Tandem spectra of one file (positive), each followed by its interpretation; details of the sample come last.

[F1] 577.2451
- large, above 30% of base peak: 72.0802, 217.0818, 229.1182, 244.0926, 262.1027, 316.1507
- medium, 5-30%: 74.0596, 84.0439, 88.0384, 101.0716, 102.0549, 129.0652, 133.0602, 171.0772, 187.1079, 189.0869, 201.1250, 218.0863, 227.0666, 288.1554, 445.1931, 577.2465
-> C22H37N6O12+; most likely C22H36N6O12 as [M+H]+. No structure assigned. Eluted at 176 s.
Ranked candidates for C22H36N6O12 [M+H]+: CC(C)C(NC(=O)C(CC(=O)O)NC(=O)C(N)C(C)O)C(=O)NC(CCC(=O)O)C(=O)NC(CC(N)=O)C(=O)O (in silico) (0.10); other (0.90)
Peak assignments: 72.0802 C4H10N+; 74.0596 C3H8NO+; 84.0439 C4H6NO+; 101.0716 C4H9N2O+; 102.0549 C4H8NO2+; 129.0652 C5H9N2O2+; 133.0602 C4H9N2O3+; 171.0772 C7H11N2O3+; 187.1079 C8H15N2O3+; 189.0869 C7H13N2O4+; 217.0818 C8H13N2O5+; 227.0666 C9H11N2O5+; 229.1182 C10H17N2O4+; 244.0926 C9H14N3O5+; 288.1554 C12H22N3O5+; 316.1507 C13H22N3O6+; 445.1931 C18H29N4O9+; 577.2465 precursor

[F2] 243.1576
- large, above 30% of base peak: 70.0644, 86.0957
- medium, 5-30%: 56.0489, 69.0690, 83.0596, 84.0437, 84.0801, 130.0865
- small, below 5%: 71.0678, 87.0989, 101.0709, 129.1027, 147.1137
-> Fragments with one fitting formula: 56.0489 C3H6N+. Formula: undetermined. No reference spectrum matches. Eluted at 172 s.

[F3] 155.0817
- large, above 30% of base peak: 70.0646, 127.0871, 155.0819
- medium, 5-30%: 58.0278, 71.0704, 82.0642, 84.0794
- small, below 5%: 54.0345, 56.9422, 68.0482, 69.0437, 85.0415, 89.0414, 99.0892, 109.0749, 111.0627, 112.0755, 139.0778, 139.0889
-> [M+H]+ of C7H10N2O2; probably Cyclo-prolylglycine, O=C1NCC(=O)N2CCCC12 or a near isomer. This scan alone may not settle the call. Eluted at 173 s.
Ranked candidates for C7H10N2O2 [M+H]+: Cyclo-prolylglycine, O=C1NCC(=O)N2CCCC12 (0.86); other (0.14)
Peak assignments: 70.0646 C4H8N+ (loss of C3H3NO2); 127.0871 C6H11N2O+ (loss of CO); 155.0819 precursor

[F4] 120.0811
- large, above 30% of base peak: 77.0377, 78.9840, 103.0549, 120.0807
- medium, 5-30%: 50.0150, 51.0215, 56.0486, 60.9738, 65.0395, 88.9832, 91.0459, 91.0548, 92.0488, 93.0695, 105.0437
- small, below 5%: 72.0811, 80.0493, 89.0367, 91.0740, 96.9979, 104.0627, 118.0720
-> The ion is C8H10N+. This scan alone may not settle the call. Eluted at 171 s.
Peak assignments: 50.0150 C4H2+•; 56.0486 C3H6N+ (loss of C5H4); 65.0395 C5H5+ (loss of C3H5N); 77.0377 C6H5+ (loss of C2H5N); 91.0548 C7H7+ (loss of CH3N); 92.0488 C6H6N+ (loss of C2H4); 93.0695 C7H9+ (loss of HCN); 103.0549 C8H7+ (loss of NH3); 120.0807 precursor

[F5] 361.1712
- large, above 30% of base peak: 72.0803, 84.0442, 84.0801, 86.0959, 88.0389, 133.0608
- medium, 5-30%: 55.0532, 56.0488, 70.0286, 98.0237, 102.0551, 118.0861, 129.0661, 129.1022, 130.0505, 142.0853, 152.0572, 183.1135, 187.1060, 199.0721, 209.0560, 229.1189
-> [M+H]+ of C14H24N4O7; a weak lead is Asp-Gln-Val, CC(C)C(NC(=O)C(CCC(N)=O)NC(=O)C(N)CC(=O)O)C(=O)O or something close to it. Eluted at 171 s.
Ranked candidates for C14H24N4O7 [M+H]+: Asp-Gln-Val, CC(C)C(NC(=O)C(CCC(N)=O)NC(=O)C(N)CC(=O)O)C(=O)O (0.33); other (0.67)
Peak assignments: 56.0488 C3H6N+; 70.0286 C3H4NO+; 72.0803 C4H10N+; 84.0442 C4H6NO+; 84.0801 C5H10N+; 86.0959 C5H12N+; 88.0389 C3H6NO2+; 98.0237 C4H4NO2+; 102.0551 C4H8NO2+; 118.0861 C5H12NO2+; 129.0661 C5H9N2O2+; 129.1022 C6H13N2O+; 130.0505 C5H8NO3+; 133.0608 C4H9N2O3+; 183.1135 C9H15N2O2+; 199.0721 C8H11N2O4+; 229.1189 C10H17N2O4+

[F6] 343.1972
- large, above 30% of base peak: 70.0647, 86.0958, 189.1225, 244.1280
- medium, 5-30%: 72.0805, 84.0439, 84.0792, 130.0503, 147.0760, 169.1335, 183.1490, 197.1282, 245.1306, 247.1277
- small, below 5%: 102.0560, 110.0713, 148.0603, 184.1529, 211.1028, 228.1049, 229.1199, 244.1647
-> [M+H]+ of C15H26N4O5; a weak lead is Val-Pro-Gln, CC(C)C(N)C(=O)N1CCCC1C(=O)NC(CCC(N)=O)C(=O)O or something close to it. Likely class: Carboxylic acids and derivatives. Eluted at 177 s.
Ranked candidates for C15H26N4O5 [M+H]+: Val-Pro-Gln, CC(C)C(N)C(=O)N1CCCC1C(=O)NC(CCC(N)=O)C(=O)O (0.54); other (0.46)
Peak assignments: 70.0647 C4H8N+; 72.0805 C4H10N+; 84.0439 C4H6NO+; 86.0958 C5H12N+; 130.0503 C5H8NO3+; 147.0760 C5H11N2O3+; 169.1335 C9H17N2O+; 183.1490 C10H19N2O+; 197.1282 C10H17N2O2+

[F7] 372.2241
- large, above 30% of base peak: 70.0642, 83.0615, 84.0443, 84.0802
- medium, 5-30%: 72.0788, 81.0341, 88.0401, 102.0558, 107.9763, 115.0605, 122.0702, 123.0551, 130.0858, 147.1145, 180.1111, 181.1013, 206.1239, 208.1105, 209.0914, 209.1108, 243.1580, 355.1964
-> C16H30N5O5+; most likely C16H29N5O5 as [M+H]+. No structure assigned. Eluted at 172 s.
Ranked candidates: PyroGlu-Pro-Lys, NCCCCC(NC(=O)C1CCCN1C(=O)C1CCC(=O)N1)C(=O)O as [M+NH4]+ (0.14); prolylglutaminyllysine, NCCCCC(NC(=O)C(CCC(N)=O)NC(=O)C1CCCN1)C(=O)O as [M+H]+ (0.11); other (0.75)
Peak assignments: 81.0341 C5H5O+; 83.0615 C4H7N2+; 84.0443 C4H6NO+; 84.0802 C5H10N+; 88.0401 C3H6NO2+; 102.0558 C4H8NO2+; 123.0551 C6H7N2O+; 130.0858 C6H12NO2+; 208.1105 C12H16O3+•

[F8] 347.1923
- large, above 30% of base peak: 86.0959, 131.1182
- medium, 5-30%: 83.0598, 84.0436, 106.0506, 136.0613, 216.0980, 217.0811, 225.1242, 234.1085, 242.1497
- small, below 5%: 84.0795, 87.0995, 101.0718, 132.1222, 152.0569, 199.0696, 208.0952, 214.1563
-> [M+H]+ of C14H26N4O6; a weak lead is Ile-Gln-Ser, CCC(C)C(N)C(=O)NC(CCC(N)=O)C(=O)NC(CO)C(=O)O or something close to it. Eluted at 169 s.
Ranked candidates for C14H26N4O6 [M+H]+: Ile-Gln-Ser, CCC(C)C(N)C(=O)NC(CCC(N)=O)C(=O)NC(CO)C(=O)O (0.20); Leu-Gln-Ser, CC(C)CC(N)C(=O)NC(CCC(N)=O)C(=O)NC(CO)C(=O)O (0.12); other (0.68)
Peak assignments: 83.0598 C4H7N2+; 86.0959 C5H12N+; 106.0506 C3H8NO3+; 131.1182 C6H15N2O+; 136.0613 C4H10NO4+; 216.0980 C8H14N3O4+; 225.1242 C11H17N2O3+; 234.1085 C8H16N3O5+; 242.1497 C11H20N3O3+

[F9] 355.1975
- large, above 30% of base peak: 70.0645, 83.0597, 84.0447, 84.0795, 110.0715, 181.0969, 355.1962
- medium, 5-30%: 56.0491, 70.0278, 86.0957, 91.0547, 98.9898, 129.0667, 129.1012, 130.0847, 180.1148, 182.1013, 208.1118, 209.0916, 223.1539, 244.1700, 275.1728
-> [M+H]+ of C16H26N4O5; probably PyroGlu-Pro-Lys, NCCCCC(NC(=O)C1CCCN1C(=O)C1CCC(=O)N1)C(=O)O or a near isomer. Eluted at 173 s.
Ranked candidates for C16H26N4O5 [M+H]+: PyroGlu-Pro-Lys, NCCCCC(NC(=O)C1CCCN1C(=O)C1CCC(=O)N1)C(=O)O (0.35); NCCCCC(NC(=O)C1CCC(=O)N1)C(=O)N1CCCC1C(=O)O (in silico) (0.05); other (0.60)
Peak assignments: 56.0491 C3H6N+; 70.0645 C4H8N+; 83.0597 C4H7N2+; 84.0447 C4H6NO+; 86.0957 C5H12N+; 91.0547 C7H7+; 110.0715 C5H8N3+; 129.0667 C5H9N2O2+; 180.1148 C11H16O2+•; 181.0969 C9H13N2O2+; 208.1118 C15H14N+; 209.0916 C10H13N2O3+; 223.1539 C10H23O5+; 275.1728 C11H23N4O4+ (loss of C5H4O); 355.1962 precursor

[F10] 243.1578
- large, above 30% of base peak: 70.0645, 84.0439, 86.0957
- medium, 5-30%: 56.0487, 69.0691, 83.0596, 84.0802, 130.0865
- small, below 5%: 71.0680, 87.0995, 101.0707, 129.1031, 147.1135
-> Fragments with one fitting formula: 84.0802 C5H10N+, 70.0645 C4H8N+. Commonly read as 84.0802 (lysine or pipecolate immonium), 70.0645 (proline immonium), though other structures fit. Formula: undetermined. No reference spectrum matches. Eluted at 173 s.

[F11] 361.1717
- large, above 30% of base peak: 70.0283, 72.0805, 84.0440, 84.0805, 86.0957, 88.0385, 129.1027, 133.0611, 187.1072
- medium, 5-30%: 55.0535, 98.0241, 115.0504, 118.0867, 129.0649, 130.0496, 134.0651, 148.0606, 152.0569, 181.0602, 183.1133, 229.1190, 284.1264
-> [M+H]+ of C14H24N4O7; a weak lead is Asp-Gln-Val, CC(C)C(NC(=O)C(CCC(N)=O)NC(=O)C(N)CC(=O)O)C(=O)O or something close to it. Eluted at 173 s.
Ranked candidates for C14H24N4O7 [M+H]+: Asp-Gln-Val, CC(C)C(NC(=O)C(CCC(N)=O)NC(=O)C(N)CC(=O)O)C(=O)O (0.33); other (0.67)
Peak assignments: 55.0535 C4H7+; 70.0283 C3H4NO+; 72.0805 C4H10N+; 84.0440 C4H6NO+; 84.0805 C5H10N+; 86.0957 C5H12N+; 88.0385 C3H6NO2+; 98.0241 C4H4NO2+; 115.0504 C4H7N2O2+; 118.0867 C5H12NO2+; 129.1027 C6H13N2O+; 130.0496 C5H8NO3+; 133.0611 C4H9N2O3+; 148.0606 C5H10NO4+; 181.0602 C8H9N2O3+; 183.1133 C9H15N2O2+; 187.1072 C8H15N2O3+; 229.1190 C10H17N2O4+

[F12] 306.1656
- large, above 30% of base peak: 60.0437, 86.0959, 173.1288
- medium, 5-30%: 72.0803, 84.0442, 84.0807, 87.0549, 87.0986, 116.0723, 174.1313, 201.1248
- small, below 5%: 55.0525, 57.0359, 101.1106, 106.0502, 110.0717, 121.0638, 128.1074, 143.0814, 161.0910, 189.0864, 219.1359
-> C12H24N3O6+; most likely C12H23N3O6 as [M+H]+. No structure assigned. Eluted at 169 s.
Ranked candidates for C12H23N3O6 [M+H]+: Ser-Leu-Ser, CC(C)CC(NC(=O)C(N)CO)C(=O)NC(CO)C(=O)O (0.16); Ser-Ile-Ser, CCC(C)C(NC(=O)C(N)CO)C(=O)NC(CO)C(=O)O (0.04); other (0.80)
Peak assignments: 60.0437 C2H6NO+; 72.0803 C4H10N+; 84.0442 C4H6NO+; 84.0807 C5H10N+; 86.0959 C5H12N+; 87.0549 C3H7N2O+; 143.0814 C6H11N2O2+; 173.1288 C8H17N2O2+

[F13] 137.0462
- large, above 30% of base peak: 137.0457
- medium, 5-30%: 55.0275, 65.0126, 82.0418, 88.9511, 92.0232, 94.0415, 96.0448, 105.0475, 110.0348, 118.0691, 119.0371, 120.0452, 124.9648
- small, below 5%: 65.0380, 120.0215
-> C5H5N4O+; most likely C5H4N4O as [M+H]+. No structure assigned. Eluted at 175 s.

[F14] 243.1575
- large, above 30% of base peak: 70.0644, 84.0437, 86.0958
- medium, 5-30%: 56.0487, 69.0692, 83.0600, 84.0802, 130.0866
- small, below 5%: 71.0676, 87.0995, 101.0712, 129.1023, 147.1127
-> Fragments with one fitting formula: 86.0958 C5H12N+, 84.0802 C5H10N+, 83.0600 C4H7N2+. Commonly read as 86.0958 (leucine or isoleucine immonium), 84.0802 (lysine or pipecolate immonium), though other structures fit. Formula: undetermined. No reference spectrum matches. Eluted at 172 s.

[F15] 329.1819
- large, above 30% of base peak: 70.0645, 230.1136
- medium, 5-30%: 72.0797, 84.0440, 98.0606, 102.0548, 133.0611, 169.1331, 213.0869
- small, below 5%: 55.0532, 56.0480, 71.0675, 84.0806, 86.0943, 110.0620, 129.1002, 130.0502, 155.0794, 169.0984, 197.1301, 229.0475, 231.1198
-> [M+H]+ of C14H24N4O5; a weak lead is Val-Pro-Asn, CC(C)C(N)C(=O)N1CCCC1C(=O)NC(CC(N)=O)C(=O)O or something close to it. Eluted at 169 s.
Ranked candidates for C14H24N4O5 [M+H]+: Val-Pro-Asn, CC(C)C(N)C(=O)N1CCCC1C(=O)NC(CC(N)=O)C(=O)O (0.51); other (0.49)
Peak assignments: 70.0645 C4H8N+; 84.0440 C4H6NO+; 98.0606 C5H8NO+; 102.0548 C4H8NO2+; 130.0502 C5H8NO3+; 133.0611 C4H9N2O3+; 169.1331 C9H17N2O+; 213.0869 C9H13N2O4+; 230.1136 C9H16N3O4+ (loss of C5H9NO)

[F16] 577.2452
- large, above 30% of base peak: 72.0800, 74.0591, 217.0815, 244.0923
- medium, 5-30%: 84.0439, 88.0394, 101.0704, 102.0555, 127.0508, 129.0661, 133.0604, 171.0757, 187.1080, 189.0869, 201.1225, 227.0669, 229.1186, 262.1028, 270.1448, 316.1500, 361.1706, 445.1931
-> C22H37N6O12+; most likely C22H36N6O12 as [M+H]+. No structure assigned. Eluted at 175 s.
Ranked candidates for C22H36N6O12 [M+H]+: CC(C)C(NC(=O)C(CC(=O)O)NC(=O)C(N)C(C)O)C(=O)NC(CCC(=O)O)C(=O)NC(CC(N)=O)C(=O)O (in silico) (0.10); other (0.90)
Peak assignments: 72.0800 C4H10N+; 84.0439 C4H6NO+; 88.0394 C3H6NO2+; 101.0704 C4H9N2O+; 102.0555 C4H8NO2+; 127.0508 C5H7N2O2+; 129.0661 C5H9N2O2+; 133.0604 C4H9N2O3+; 187.1080 C8H15N2O3+; 189.0869 C7H13N2O4+; 217.0815 C8H13N2O5+; 227.0669 C9H11N2O5+; 229.1186 C10H17N2O4+; 244.0923 C9H14N3O5+; 270.1448 C12H20N3O4+; 316.1500 C13H22N3O6+; 361.1706 C13H29O11+; 445.1931 C18H29N4O9+

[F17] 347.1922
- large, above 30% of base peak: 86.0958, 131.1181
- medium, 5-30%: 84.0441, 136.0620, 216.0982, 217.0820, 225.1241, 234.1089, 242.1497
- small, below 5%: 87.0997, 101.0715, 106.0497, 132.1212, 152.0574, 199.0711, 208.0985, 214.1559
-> [M+H]+ of C14H26N4O6; a weak lead is Leu-Gln-Ser, CC(C)CC(N)C(=O)NC(CCC(N)=O)C(=O)NC(CO)C(=O)O or something close to it. Eluted at 170 s.
Ranked candidates for C14H26N4O6 [M+H]+: Leu-Gln-Ser, CC(C)CC(N)C(=O)NC(CCC(N)=O)C(=O)NC(CO)C(=O)O (0.36); Ile-Gln-Ser, CCC(C)C(N)C(=O)NC(CCC(N)=O)C(=O)NC(CO)C(=O)O (0.09); other (0.55)
Peak assignments: 84.0441 C4H6NO+; 86.0958 C5H12N+; 106.0497 C3H8NO3+; 131.1181 C6H15N2O+; 216.0982 C8H14N3O4+; 217.0820 C8H13N2O5+; 225.1241 C11H17N2O3+; 234.1089 C8H16N3O5+; 242.1497 C11H20N3O3+

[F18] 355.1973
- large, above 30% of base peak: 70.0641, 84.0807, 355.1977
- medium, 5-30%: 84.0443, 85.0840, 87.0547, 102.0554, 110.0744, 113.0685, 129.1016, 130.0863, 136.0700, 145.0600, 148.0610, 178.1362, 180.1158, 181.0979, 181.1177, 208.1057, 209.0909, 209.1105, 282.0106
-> The ion is C16H27N4O5+. Eluted at 174 s.
Peak assignments: 84.0443 C4H6NO+; 84.0807 C5H10N+; 87.0547 C3H7N2O+; 102.0554 C4H8NO2+; 129.1016 C6H13N2O+; 130.0863 C6H12NO2+; 145.0600 C5H9N2O3+; 148.0610 C5H10NO4+; 181.0979 C9H13N2O2+; 181.1177 C6H17N2O4+; 355.1977 precursor

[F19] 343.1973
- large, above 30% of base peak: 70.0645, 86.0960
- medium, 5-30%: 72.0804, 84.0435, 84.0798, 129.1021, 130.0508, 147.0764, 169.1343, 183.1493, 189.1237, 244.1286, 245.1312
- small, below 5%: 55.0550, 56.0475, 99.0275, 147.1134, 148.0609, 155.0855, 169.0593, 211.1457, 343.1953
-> [M+H]+ of C15H26N4O5; a weak lead is Val-Pro-Gln, CC(C)C(N)C(=O)N1CCCC1C(=O)NC(CCC(N)=O)C(=O)O or something close to it. Eluted at 176 s.
Ranked candidates for C15H26N4O5 [M+H]+: Val-Pro-Gln, CC(C)C(N)C(=O)N1CCCC1C(=O)NC(CCC(N)=O)C(=O)O (0.54); other (0.46)
Peak assignments: 70.0645 C4H8N+; 72.0804 C4H10N+; 86.0960 C5H12N+; 129.1021 C6H13N2O+; 130.0508 C5H8NO3+; 147.0764 C5H11N2O3+; 148.0609 C5H10NO4+; 169.1343 C9H17N2O+; 183.1493 C10H19N2O+; 189.1237 C8H17N2O3+; 244.1286 C10H18N3O4+ (loss of C5H9NO); 343.1953 precursor

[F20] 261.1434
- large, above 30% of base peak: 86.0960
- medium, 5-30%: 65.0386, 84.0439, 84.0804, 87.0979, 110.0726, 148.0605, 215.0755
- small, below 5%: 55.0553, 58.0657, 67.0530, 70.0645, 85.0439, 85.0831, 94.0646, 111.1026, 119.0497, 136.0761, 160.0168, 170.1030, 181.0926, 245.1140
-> C11H21N2O5+; most likely C11H20N2O5 as [M+H]+. No structure assigned. This scan alone may not settle the call. Eluted at 178 s.
Peak assignments: 65.0386 C5H5+; 84.0439 C4H6NO+; 84.0804 C5H10N+; 86.0960 C5H12N+; 94.0646 C6H8N+; 119.0497 C8H7O+; 136.0761 C8H10NO+; 148.0605 C5H10NO4+

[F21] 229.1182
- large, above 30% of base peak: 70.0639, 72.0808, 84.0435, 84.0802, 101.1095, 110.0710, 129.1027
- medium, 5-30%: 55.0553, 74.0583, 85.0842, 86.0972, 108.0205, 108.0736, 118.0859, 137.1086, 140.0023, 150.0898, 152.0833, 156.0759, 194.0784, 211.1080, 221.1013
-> C10H17N2O4+; most likely C10H16N2O4 as [M+H]+. No structure assigned. Eluted at 171 s.

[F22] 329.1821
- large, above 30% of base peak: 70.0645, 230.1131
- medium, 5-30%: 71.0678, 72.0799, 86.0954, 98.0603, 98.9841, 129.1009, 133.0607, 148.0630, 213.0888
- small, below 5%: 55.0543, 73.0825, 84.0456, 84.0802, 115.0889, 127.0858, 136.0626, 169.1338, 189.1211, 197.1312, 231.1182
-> [M+H]+ of C14H24N4O5; a weak lead is Val-Pro-Asn, CC(C)C(N)C(=O)N1CCCC1C(=O)NC(CC(N)=O)C(=O)O or something close to it. Eluted at 173 s.
Ranked candidates for C14H24N4O5 [M+H]+: Val-Pro-Asn, CC(C)C(N)C(=O)N1CCCC1C(=O)NC(CC(N)=O)C(=O)O (0.50); other (0.50)
Peak assignments: 70.0645 C4H8N+; 72.0799 C4H10N+; 98.0603 C5H8NO+; 133.0607 C4H9N2O3+; 230.1131 C9H16N3O4+ (loss of C5H9NO)

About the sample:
Species: Pseudomonas aeruginosa
Acquired on: timsTOF Pro
Preparation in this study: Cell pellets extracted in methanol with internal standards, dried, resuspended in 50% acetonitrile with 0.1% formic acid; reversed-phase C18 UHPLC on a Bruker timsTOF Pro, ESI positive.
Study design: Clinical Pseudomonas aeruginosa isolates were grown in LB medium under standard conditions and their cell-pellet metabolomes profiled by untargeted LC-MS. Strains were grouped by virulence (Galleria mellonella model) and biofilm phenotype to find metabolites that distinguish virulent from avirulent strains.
Run details: extract: methanol; method: reversed-phase C18 LC-MS, ESI positive, timsTOF Pro; medium: LB medium; time: grown to OD600 about 2; strain: isolate ZG302383; material: bacterial cell pellet
Data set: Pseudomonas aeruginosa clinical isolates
